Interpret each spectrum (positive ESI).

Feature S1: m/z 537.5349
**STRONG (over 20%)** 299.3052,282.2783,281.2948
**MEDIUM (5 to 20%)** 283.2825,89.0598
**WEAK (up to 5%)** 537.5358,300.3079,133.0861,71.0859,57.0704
Tentatively N-[2-(hexadecanoylamino)ethyl]hexadecanamide, CCCCCCCCCCCCCCCC(=O)NCCNC(=O)CCCCCCCCCCCCCCC or a related isomer (C34H68N2O2, [M+H]+). Likely class: Fatty Acyls. (p = 0.67). Elutes at 319 s.
Peaks: 537.5358 C34H69N2O2+ (precursor) | 299.3052 C18H39N2O+ | 282.2783 C18H36NO+ | 281.2948 C18H37N2+
Structure candidates for C34H68N2O2 [M+H]+, most likely first: 0.67 N-[2-(hexadecanoylamino)ethyl]hexadecanamide, CCCCCCCCCCCCCCCC(=O)NCCNC(=O)CCCCCCCCCCCCCCC | 0.33 something else

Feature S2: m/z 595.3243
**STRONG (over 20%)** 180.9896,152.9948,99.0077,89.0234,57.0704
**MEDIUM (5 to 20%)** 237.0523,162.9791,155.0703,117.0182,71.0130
Tentative composition C28H52O11P+. (p = 0.65). Elutes at 311 s.
Peaks: 237.0523 C8H14O6P+ | 180.9896 C4H6O6P+ | 162.9791 C4H4O5P+ | 155.0703 C8H11O3+ | 152.9948 C3H6O5P+ | 117.0182 C4H5O4+ | 99.0077 C4H3O3+ | 89.0234 C3H5O3+ | 71.0130 C3H3O2+ | 57.0704 C4H9+

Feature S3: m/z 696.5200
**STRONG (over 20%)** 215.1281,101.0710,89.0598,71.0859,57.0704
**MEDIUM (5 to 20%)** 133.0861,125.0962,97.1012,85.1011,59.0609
Tentative composition C36H74NO11+. This scan alone may not settle the call. (p = 0.71). Elutes at 309 s.
Peaks: 215.1281 C11H19O4+ | 133.0861 C6H13O3+ | 125.0962 C8H13O+ | 97.1012 C7H13+ | 89.0598 C4H9O2+ | 85.1011 C6H13+ | 71.0859 C5H11+ | 57.0704 C4H9+

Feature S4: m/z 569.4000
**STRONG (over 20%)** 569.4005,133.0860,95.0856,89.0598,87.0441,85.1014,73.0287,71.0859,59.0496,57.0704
Fragments with one fitting formula: 95.0856 C7H11+, 89.0598 C4H9O2+, 87.0441 C4H7O2+, 85.1014 C6H13+, 73.0287 C3H5O2+, 71.0859 C5H11+, 59.0496 C3H7O+, 57.0704 C4H9+. Commonly read as 89.0598 (polyethylene glycol unit), though other structures fit. Formula candidates: C30H58NaO8+ (100% of fragment height). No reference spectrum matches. Elutes at 321 s.

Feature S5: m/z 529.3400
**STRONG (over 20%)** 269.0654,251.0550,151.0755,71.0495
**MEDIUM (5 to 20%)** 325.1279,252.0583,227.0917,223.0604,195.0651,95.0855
Fragments with one fitting formula: 95.0855 C7H11+. No confident formula. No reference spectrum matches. Elutes at 320 s.

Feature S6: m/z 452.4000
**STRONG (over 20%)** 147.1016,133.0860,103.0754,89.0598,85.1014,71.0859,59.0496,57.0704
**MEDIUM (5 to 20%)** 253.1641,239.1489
Fragments with one fitting formula: 89.0598 C4H9O2+, 85.1014 C6H13+, 71.0859 C5H11+, 59.0496 C3H7O+, 57.0704 C4H9+. Commonly read as 89.0598 (polyethylene glycol unit), though other structures fit. No confident formula. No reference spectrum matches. Elutes at 310 s.

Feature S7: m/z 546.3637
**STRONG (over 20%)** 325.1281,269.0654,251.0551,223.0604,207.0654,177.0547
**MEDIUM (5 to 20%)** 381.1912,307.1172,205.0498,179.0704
C28H52NO9+; most likely C28H48O9 as [M+NH4]+. No structure assigned. (p = 0.88). Elutes at 313 s.
Peaks: 269.0654 C12H13O7+ | 251.0551 C12H11O6+ | 223.0604 C11H11O5+ | 207.0654 C11H11O4+ | 205.0498 C11H9O4+ | 179.0704 C10H11O3+ | 177.0547 C10H9O3+

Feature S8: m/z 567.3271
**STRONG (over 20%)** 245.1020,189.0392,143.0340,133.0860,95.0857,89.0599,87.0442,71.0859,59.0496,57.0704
Fragments with one fitting formula: 95.0857 C7H11+, 89.0599 C4H9O2+, 87.0442 C4H7O2+, 71.0859 C5H11+, 59.0496 C3H7O+, 57.0704 C4H9+. Commonly read as 89.0599 (polyethylene glycol unit), though other structures fit. Formula candidates: C29H47N2O9+ (100% of fragment height). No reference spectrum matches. Elutes at 312 s.

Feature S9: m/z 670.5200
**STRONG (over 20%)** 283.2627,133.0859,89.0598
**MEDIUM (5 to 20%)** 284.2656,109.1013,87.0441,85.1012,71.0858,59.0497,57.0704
Fragments with one fitting formula: 109.1013 C8H13+, 89.0598 C4H9O2+, 87.0441 C4H7O2+, 85.1012 C6H13+, 71.0858 C5H11+, 59.0497 C3H7O+, 57.0704 C4H9+. Commonly read as 89.0598 (polyethylene glycol unit), though other structures fit. Formula candidates: C38H72NO8+ (91% of fragment height). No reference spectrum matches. Elutes at 315 s.

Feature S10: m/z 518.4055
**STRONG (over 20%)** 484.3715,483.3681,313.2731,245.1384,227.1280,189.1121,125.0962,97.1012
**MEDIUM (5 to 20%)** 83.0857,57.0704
Tentative composition C28H56NO7+. Elutes at 321 s.
Peaks: 483.3681 C28H51O6+ (H2O + NH3 lost) | 313.2731 C19H37O3+ | 245.1384 C12H21O5+ | 227.1280 C12H19O4+ | 189.1121 C9H17O4+ | 125.0962 C8H13O+ | 97.1012 C7H13+ | 83.0857 C6H11+ | 57.0704 C4H9+

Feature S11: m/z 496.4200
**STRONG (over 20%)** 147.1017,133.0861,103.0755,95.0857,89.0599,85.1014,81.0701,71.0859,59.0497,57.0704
Tentative composition C26H58NO7+. (p = 0.52). Elutes at 310 s.
Peaks: 147.1017 C7H15O3+ | 103.0755 C5H11O2+ | 95.0857 C7H11+ | 85.1014 C6H13+ | 81.0701 C6H9+ | 71.0859 C5H11+ | 59.0497 C3H7O+ | 57.0704 C4H9+
Structure candidates for C26H54O7 [M+NH4]+, most likely first: 0.22 CCCCCCCCCCCCCOCCOCCOCCOCCOCCOCCOC | 0.04 3,6,9,12,15,18-Hexaoxadotriacontan-1-ol, CCCCCCCCCCCCCCOCCOCCOCCOCCOCCOCCO | 0.74 something else

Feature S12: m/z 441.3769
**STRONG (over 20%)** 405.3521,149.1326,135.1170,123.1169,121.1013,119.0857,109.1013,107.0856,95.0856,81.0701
C30H49O2+; most likely C30H48O2 as [M+H]+. No structure assigned. (p = 0.83). Elutes at 318 s.
Peaks: 405.3521 C30H45+ (2 H2O lost) | 149.1326 C11H17+ | 135.1170 C10H15+ | 123.1169 C9H15+ | 121.1013 C9H13+ | 119.0857 C9H11+ | 109.1013 C8H13+ | 107.0856 C8H11+ | 95.0856 C7H11+ | 81.0701 C6H9+
Structure candidates for C30H48O2 [M+H]+, most likely first: 0.08 allobetulone, CC1(C)CCC23CCC4(C)C(CCC5C6(C)CCC(=O)C(C)(C)C6CCC54C)C2C1OC3 | 0.06 Canophyllal, CC1C(=O)CCC2C1(C)CCC1C2(C)CCC2(C)C3CC(C)(C)CCC3(C=O)CCC12C | 0.86 something else

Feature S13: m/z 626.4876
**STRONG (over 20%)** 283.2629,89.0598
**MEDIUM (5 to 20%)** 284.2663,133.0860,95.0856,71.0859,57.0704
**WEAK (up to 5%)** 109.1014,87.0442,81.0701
Likely CCCCCCCCCCCCCCCC(=O)OCCOCCOCCOCCOCCOCCOCCOCCO or a close isomer (C32H64O10, [M+NH4]+). Likely class: Fatty Acyls. (p = 0.75). Elutes at 315 s.
Peaks: 283.2629 C18H35O2+ | 133.0860 C6H13O3+ | 109.1014 C8H13+ | 95.0856 C7H11+ | 89.0598 C4H9O2+ | 87.0442 C4H7O2+ | 81.0701 C6H9+ | 71.0859 C5H11+ | 57.0704 C4H9+
Structure candidates for C32H64O10 [M+NH4]+, most likely first: 0.75 CCCCCCCCCCCCCCCC(=O)OCCOCCOCCOCCOCCOCCOCCOCCO | 0.25 something else

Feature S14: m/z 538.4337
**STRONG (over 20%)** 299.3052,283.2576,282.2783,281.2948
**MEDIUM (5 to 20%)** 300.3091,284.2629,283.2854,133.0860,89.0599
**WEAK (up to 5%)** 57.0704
Tentative composition C28H60NO8+. (p = 0.61). Elutes at 318 s.
Peaks: 282.2783 C18H36NO+ | 57.0704 C4H9+

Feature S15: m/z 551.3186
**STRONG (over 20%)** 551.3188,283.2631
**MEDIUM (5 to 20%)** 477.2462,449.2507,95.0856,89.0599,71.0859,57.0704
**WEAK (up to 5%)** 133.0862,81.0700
C28H48NaO9+; most likely C28H48O9 as [M+Na]+. No structure assigned. (p = 0.73). Elutes at 313 s.
Peaks: 551.3188 C28H48NaO9+ (precursor) | 477.2462 C24H38NaO8+ (C4H10O lost) | 283.2631 C18H35O2+ | 133.0862 C6H13O3+ | 95.0856 C7H11+ | 89.0599 C4H9O2+ | 81.0700 C6H9+ | 71.0859 C5H11+ | 57.0704 C4H9+

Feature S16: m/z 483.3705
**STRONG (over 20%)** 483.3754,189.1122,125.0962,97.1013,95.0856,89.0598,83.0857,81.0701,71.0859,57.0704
Fragments with one fitting formula: 97.1013 C7H13+, 95.0856 C7H11+, 89.0598 C4H9O2+, 83.0857 C6H11+, 81.0701 C6H9+, 71.0859 C5H11+, 57.0704 C4H9+. Commonly read as 89.0598 (polyethylene glycol unit), though other structures fit. Formula candidates: C28H51O6+ (100% of fragment height). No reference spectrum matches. Elutes at 320 s.

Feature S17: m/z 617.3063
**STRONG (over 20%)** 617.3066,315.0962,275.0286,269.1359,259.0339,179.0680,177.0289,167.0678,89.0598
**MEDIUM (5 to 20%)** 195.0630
Fragments with one fitting formula: 89.0598 C4H9O2+. Commonly read as 89.0598 (polyethylene glycol unit), though other structures fit. No confident formula. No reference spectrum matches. Elutes at 310 s.

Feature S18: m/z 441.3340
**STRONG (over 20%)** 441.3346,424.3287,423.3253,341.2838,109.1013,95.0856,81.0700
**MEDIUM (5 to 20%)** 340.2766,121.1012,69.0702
Ion formula C29H45O3+; adduct and structure open. This scan alone may not settle the call. (p = 0.93). Elutes at 311 s.
Peaks: 441.3346 C29H45O3+ (precursor) | 423.3253 C29H43O2+ (H2O lost) | 341.2838 C24H37O+ (C5H8O2 lost) | 340.2766 C24H36O+• | 121.1012 C9H13+ | 109.1013 C8H13+ | 95.0856 C7H11+ | 81.0700 C6H9+ | 69.0702 C5H9+

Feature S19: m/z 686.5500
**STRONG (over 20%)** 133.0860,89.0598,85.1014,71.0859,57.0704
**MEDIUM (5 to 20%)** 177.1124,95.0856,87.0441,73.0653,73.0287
Fragments with one fitting formula: 95.0856 C7H11+, 89.0598 C4H9O2+, 87.0441 C4H7O2+, 85.1014 C6H13+, 73.0287 C3H5O2+, 71.0859 C5H11+, 57.0704 C4H9+. Commonly read as 89.0598 (polyethylene glycol unit), though other structures fit. No confident formula. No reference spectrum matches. Elutes at 316 s.

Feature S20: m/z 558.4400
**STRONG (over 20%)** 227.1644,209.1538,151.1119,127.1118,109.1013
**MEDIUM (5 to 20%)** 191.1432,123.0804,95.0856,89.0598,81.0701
Tentative composition C31H60NO7+. This spectrum alone may not be enough to confirm it. (p = 0.55). Elutes at 316 s.
Peaks: 227.1644 C13H23O3+ | 209.1538 C13H21O2+ | 191.1432 C13H19O+ | 151.1119 C10H15O+ | 127.1118 C8H15O+ | 123.0804 C8H11O+ | 109.1013 C8H13+ | 95.0856 C7H11+ | 81.0701 C6H9+

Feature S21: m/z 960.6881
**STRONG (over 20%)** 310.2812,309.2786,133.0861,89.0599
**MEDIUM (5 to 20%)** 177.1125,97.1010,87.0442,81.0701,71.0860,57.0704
Fragments with one fitting formula: 97.1010 C7H13+, 89.0599 C4H9O2+, 87.0442 C4H7O2+, 81.0701 C6H9+, 71.0860 C5H11+, 57.0704 C4H9+. Commonly read as 89.0599 (polyethylene glycol unit), though other structures fit. No confident formula. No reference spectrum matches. Elutes at 313 s.

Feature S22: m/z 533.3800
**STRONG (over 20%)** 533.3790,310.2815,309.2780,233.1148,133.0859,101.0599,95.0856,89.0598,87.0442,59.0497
Fragments with one fitting formula: 95.0856 C7H11+, 89.0598 C4H9O2+, 87.0442 C4H7O2+, 59.0497 C3H7O+. Commonly read as 89.0598 (polyethylene glycol unit), though other structures fit. Formula candidates: C27H53N2O8+ (95% of fragment height). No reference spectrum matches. Elutes at 309 s.

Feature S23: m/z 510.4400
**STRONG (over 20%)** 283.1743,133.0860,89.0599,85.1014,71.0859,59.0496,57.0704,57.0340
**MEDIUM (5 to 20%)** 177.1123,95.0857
Tentatively CCCCCCCCCCCCCCCOCCOCCOCCOCCOCCOCCO or a related isomer (C27H56O7, [M+NH4]+). Likely class: Organooxygen compounds. This scan alone may not settle the call. (p = 0.51). Elutes at 321 s.
Peaks: 283.1743 C12H27O7+ | 95.0857 C7H11+ | 85.1014 C6H13+ | 71.0859 C5H11+ | 59.0496 C3H7O+ | 57.0704 C4H9+ | 57.0340 C3H5O+
Structure candidates for C27H56O7 [M+NH4]+, most likely first: 0.29 CCCCCCCCCCCCCCCOCCOCCOCCOCCOCCOCCO | 0.04 CCCCCCCCCCCCOCCOCCOCCOCCOCCOCCOC(C)C | 0.67 something else

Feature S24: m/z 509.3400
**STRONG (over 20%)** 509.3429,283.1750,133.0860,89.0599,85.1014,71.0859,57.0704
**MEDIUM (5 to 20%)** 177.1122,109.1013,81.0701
Fragments with one fitting formula: 109.1013 C8H13+, 89.0599 C4H9O2+, 85.1014 C6H13+, 81.0701 C6H9+, 71.0859 C5H11+, 57.0704 C4H9+. Commonly read as 89.0599 (polyethylene glycol unit), though other structures fit. No confident formula. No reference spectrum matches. Elutes at 317 s.

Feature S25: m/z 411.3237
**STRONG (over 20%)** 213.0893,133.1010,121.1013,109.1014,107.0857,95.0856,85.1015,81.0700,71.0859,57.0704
Ion formula C28H43O2+; adduct and structure open. This scan alone may not settle the call. (p = 0.94). Elutes at 319 s.
Peaks: 133.1010 C10H13+ | 121.1013 C9H13+ | 109.1014 C8H13+ | 107.0857 C8H11+ | 95.0856 C7H11+ | 85.1015 C6H13+ | 81.0700 C6H9+ | 71.0859 C5H11+ | 57.0704 C4H9+

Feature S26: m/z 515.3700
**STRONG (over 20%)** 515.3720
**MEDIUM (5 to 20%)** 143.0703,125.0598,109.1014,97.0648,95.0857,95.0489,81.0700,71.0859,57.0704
Tentative composition C30H52NaO5+. This ion alone may not settle the call. (p = 0.51). Elutes at 316 s.
Peaks: 515.3720 C30H52NaO5+ (precursor) | 143.0703 C7H11O3+ | 125.0598 C7H9O2+ | 109.1014 C8H13+ | 97.0648 C6H9O+ | 95.0857 C7H11+ | 95.0489 C6H7O+ | 81.0700 C6H9+ | 71.0859 C5H11+ | 57.0704 C4H9+

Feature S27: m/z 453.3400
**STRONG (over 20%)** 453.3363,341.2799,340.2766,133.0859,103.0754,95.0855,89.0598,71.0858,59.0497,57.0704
Tentative composition C30H45O3+. This scan alone may not settle the call. (p = 0.77). Elutes at 311 s.
Peaks: 453.3363 C30H45O3+ (precursor) | 340.2766 C24H36O+• | 103.0754 C5H11O2+ | 95.0855 C7H11+ | 71.0858 C5H11+ | 59.0497 C3H7O+ | 57.0704 C4H9+

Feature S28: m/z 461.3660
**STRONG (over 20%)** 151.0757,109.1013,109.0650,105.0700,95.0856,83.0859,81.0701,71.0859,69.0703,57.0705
Formula candidates: C26H53O4S+ (100% of fragment height). Top candidate: [M+H]+ of C26H52O4S. Assuming C26H53O4S+: assigned ions: 151.0757 C9H11O2+, 109.1013 C8H13+, 109.0650 C7H9O+, 105.0700 C8H9+, 95.0856 C7H11+, 83.0859 C6H11+, 81.0701 C6H9+, 71.0859 C5H11+, 69.0703 C5H9+, 57.0705 C4H9+. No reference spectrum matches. Elutes at 315 s.

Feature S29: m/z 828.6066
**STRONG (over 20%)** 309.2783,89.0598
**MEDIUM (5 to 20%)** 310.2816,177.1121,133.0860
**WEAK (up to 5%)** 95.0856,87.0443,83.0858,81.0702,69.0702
Tentatively CCCCCCCCC=CCCCCCCCC(=O)OCCOCCOCCOCCOCCOCCOCCOCCOCCOCCOCCOCCO or a related isomer (C42H82O14, [M+NH4]+). (p = 0.69). Elutes at 316 s.
Peaks: 309.2783 C20H37O2+ | 177.1121 C8H17O4+ | 133.0860 C6H13O3+ | 89.0598 C4H9O2+ | 87.0443 C4H7O2+ | 83.0858 C6H11+ | 69.0702 C5H9+
Structure candidates for C42H82O14 [M+NH4]+, most likely first: 0.69 CCCCCCCCC=CCCCCCCCC(=O)OCCOCCOCCOCCOCCOCCOCCOCCOCCOCCOCCOCCO | 0.31 something else

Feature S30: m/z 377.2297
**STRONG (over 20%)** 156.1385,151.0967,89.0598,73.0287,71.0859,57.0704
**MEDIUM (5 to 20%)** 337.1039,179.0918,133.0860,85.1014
Tentative composition C22H33O5+. May be an in-source fragment. (p = 0.76). Elutes at 313 s.
Peaks: 179.0918 C7H15O5+ (C15H18 lost) | 151.0967 C6H15O4+ | 85.1014 C6H13+ | 73.0287 C3H5O2+ | 71.0859 C5H11+ | 57.0704 C4H9+

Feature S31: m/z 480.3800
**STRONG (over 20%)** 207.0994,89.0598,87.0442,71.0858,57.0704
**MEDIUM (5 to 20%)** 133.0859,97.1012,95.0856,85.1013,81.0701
Fragments with one fitting formula: 97.1012 C7H13+, 95.0856 C7H11+, 89.0598 C4H9O2+, 87.0442 C4H7O2+, 85.1013 C6H13+, 81.0701 C6H9+, 71.0858 C5H11+, 57.0704 C4H9+. Commonly read as 89.0598 (polyethylene glycol unit), though other structures fit. No confident formula. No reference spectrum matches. Elutes at 310 s.

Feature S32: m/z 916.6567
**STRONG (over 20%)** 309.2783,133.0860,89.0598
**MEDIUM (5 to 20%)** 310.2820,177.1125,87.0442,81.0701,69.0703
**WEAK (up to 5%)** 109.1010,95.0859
Likely CCCCCCCCC=CCCCCCCCC(=O)OCCOCCOCCOCCOCCOCCOCCOCCOCCOCCOCCOCCOCCOCCO or a close isomer (C46H90O16, [M+NH4]+). (p = 0.73). Elutes at 314 s.
Peaks: 309.2783 C20H37O2+ | 177.1125 C8H17O4+ | 133.0860 C6H13O3+ | 109.1010 C8H13+ | 95.0859 C7H11+ | 89.0598 C4H9O2+ | 87.0442 C4H7O2+ | 81.0701 C6H9+ | 69.0703 C5H9+
Structure candidates for C46H90O16 [M+NH4]+, most likely first: 0.73 CCCCCCCCC=CCCCCCCCC(=O)OCCOCCOCCOCCOCCOCCOCCOCCOCCOCCOCCOCCOCCOCCO | 0.27 something else

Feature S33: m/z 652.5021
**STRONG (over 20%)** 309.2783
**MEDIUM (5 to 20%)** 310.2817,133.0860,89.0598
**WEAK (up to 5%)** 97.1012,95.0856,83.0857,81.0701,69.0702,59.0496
Tentatively CCCCCCCCC=CCCCCCCCC(=O)OCCOCCOCCOCCOCCOCCOCCOCCO or a related isomer (C34H66O10, [M+NH4]+). Likely class: Fatty Acyls. (p = 0.59). Elutes at 317 s.
Peaks: 309.2783 C20H37O2+
Structure candidates for C34H66O10 [M+NH4]+, most likely first: 0.59 CCCCCCCCC=CCCCCCCCC(=O)OCCOCCOCCOCCOCCOCCOCCOCCO | 0.41 something else

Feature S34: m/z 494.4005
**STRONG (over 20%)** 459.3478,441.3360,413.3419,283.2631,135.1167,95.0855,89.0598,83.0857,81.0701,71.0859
Fragments with one fitting formula: 135.1167 C10H15+, 95.0855 C7H11+, 89.0598 C4H9O2+, 83.0857 C6H11+, 81.0701 C6H9+, 71.0859 C5H11+. Commonly read as 89.0598 (polyethylene glycol unit), though other structures fit. No confident formula. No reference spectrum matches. Elutes at 319 s.

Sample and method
Source: Homo sapiens
Instrument: Q Exactive
Sample: extract: ethanol-water (9:1); method: C18 reverse phase, positive ESI, Q Exactive; material: arm skin swab; time: day 4
